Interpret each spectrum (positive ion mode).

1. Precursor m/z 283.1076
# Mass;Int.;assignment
70.065;7;C4H8N+
72.081;3;
84.081;3;
86.096;6;
96.044;10;C5H6NO+
116.071;2;
118.065;5;C8H8N+
144.081;11;C10H10N+
146.060;58;C9H8NO+
147.063;5;
170.060;3;
188.070;100;C11H10NO2+
189.074;14;
Which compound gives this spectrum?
Ion formula C16H15N2O3+; adduct and structure open. A better scan would help confirm this. Retention 114 s.
Ranked candidates for C16H15N2O3 [M]+: O=C(O)C(Cc1c[nH]c2ccccc12)[n+]1cccc(O)c1 (in silico), p=18%; none of these, p=82%

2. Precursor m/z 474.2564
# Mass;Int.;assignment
70.065;37;C4H8N+
72.081;82;C4H10N+
74.060;7;C3H8NO+
84.045;16;C4H6NO+
84.081;17;C5H10N+
86.096;100;C5H12N+
87.055;6;C3H7N2O+
87.100;5;
88.039;5;C3H6NO2+
89.107;19;C4H13N2+
101.071;6;C4H9N2O+
102.055;14;C4H8NO2+
107.049;11;C7H7O+
110.071;6;C5H8N3+
116.071;12;C5H10NO2+
120.081;7;C8H10N+
129.102;22;C6H13N2O+
130.050;5;C5H8NO3+
136.076;7;C8H10NO+
143.118;9;C7H15N2O+
147.076;6;C5H11N2O3+
167.070;30;C9H11O3+
187.144;10;C9H19N2O2+
201.123;6;C9H17N2O3+
215.139;14;C10H19N2O3+
216.098;6;C8H14N3O4+
231.065;20;C13H11O4+
244.093;10;C9H14N3O5+
Best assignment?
Ion C20H36N5O8+, likely [M+H]+ of C20H35N5O8; structure open. Retention 114 s.

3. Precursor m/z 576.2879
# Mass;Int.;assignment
70.065;37;C4H8N+
72.081;45;C4H10N+
74.060;8;C3H8NO+
84.044;18;C4H6NO+
84.081;19;C5H10N+
86.096;77;C5H12N+
88.039;4;
101.071;10;C4H9N2O+
102.055;24;C4H8NO2+
110.071;9;C5H8N3+
116.071;10;C5H10NO2+
120.065;12;C4H10NO3+
129.066;4;
129.102;15;C6H13N2O+
132.102;8;C6H14NO2+
136.076;10;C8H10NO+
159.113;9;C7H15N2O2+
173.128;15;C8H17N2O2+
187.107;100;C8H15N2O3+
188.111;8;
197.128;4;C10H17N2O2+
201.123;13;C9H17N2O3+
215.103;42;C9H15N2O4+
215.138;17;
217.081;8;C8H13N2O5+
229.118;8;C10H17N2O4+
326.170;5;C15H24N3O5+
344.145;22;C14H22N3O7+
Identity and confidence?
Ion C24H42N5O11+, likely [M+H]+ of C24H41N5O11; structure open. A better scan would help confirm this. Retention 115 s.

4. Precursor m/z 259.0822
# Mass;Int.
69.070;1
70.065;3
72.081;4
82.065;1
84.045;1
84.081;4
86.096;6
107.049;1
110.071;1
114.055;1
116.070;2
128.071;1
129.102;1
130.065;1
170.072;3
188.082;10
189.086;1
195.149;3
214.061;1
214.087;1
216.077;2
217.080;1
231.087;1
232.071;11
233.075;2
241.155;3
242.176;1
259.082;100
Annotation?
Ion C12H11N4O3+, likely [M+H]+ of C12H10N4O3; structure open. Retention 115 s.

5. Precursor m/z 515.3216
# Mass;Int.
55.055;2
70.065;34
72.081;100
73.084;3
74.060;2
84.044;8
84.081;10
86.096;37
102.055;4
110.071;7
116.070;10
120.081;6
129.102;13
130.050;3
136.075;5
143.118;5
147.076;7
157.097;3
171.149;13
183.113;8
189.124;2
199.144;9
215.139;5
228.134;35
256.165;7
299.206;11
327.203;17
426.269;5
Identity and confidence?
Fragments with one fitting formula: 147.076 C5H11N2O3+, 120.081 C8H10N+, 116.070 C5H10NO2+, 86.096 C5H12N+, 84.081 C5H10N+, 84.044 C4H6NO+, 72.081 C4H10N+, 70.065 C4H8N+. No confident formula. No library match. Retention 115 s.

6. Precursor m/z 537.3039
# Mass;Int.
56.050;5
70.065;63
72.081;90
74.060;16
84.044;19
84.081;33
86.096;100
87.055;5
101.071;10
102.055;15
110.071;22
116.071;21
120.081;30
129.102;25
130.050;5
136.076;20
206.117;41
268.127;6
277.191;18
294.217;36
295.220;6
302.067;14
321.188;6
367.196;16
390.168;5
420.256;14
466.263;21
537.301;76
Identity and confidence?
Fragments with one fitting formula: 130.050 C5H8NO3+, 120.081 C8H10N+, 116.071 C5H10NO2+, 110.071 C5H8N3+, 102.055 C4H8NO2+, 101.071 C4H9N2O+, 86.096 C5H12N+, 84.081 C5H10N+, 84.044 C4H6NO+, 74.060 C3H8NO+, 72.081 C4H10N+, 70.065 C4H8N+, 56.050 C3H6N+. No confident formula. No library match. Retention 115 s.

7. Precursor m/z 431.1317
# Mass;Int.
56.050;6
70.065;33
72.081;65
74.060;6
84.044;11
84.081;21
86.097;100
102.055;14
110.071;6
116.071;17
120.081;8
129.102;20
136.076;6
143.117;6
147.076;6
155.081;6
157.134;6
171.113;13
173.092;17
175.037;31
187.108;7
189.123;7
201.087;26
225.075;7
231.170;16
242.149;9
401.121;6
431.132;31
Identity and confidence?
Fragments with one fitting formula: 157.134 C8H17N2O+, 147.076 C5H11N2O3+, 120.081 C8H10N+, 116.071 C5H10NO2+, 102.055 C4H8NO2+, 86.097 C5H12N+, 84.081 C5H10N+, 84.044 C4H6NO+, 74.060 C3H8NO+, 72.081 C4H10N+, 70.065 C4H8N+, 56.050 C3H6N+. No confident formula. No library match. Retention 116 s.

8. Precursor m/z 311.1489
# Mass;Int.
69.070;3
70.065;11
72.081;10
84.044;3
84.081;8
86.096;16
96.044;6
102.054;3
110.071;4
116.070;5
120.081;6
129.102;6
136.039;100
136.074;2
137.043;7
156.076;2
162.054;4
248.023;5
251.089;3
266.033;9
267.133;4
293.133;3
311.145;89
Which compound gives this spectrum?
Fragments with one fitting formula: 120.081 C8H10N+, 86.096 C5H12N+, 84.081 C5H10N+, 72.081 C4H10N+, 70.065 C4H8N+. No confident formula. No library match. Retention 116 s.

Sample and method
Organism: Mus musculus
Instrument: Q Exactive
Study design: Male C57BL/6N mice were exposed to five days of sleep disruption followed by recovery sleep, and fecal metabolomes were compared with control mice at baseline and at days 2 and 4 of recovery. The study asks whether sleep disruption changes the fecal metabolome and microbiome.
Sample: method: C18 UHPLC, Q Exactive, positive mode; material: feces; strain: C57BL/6N
Study: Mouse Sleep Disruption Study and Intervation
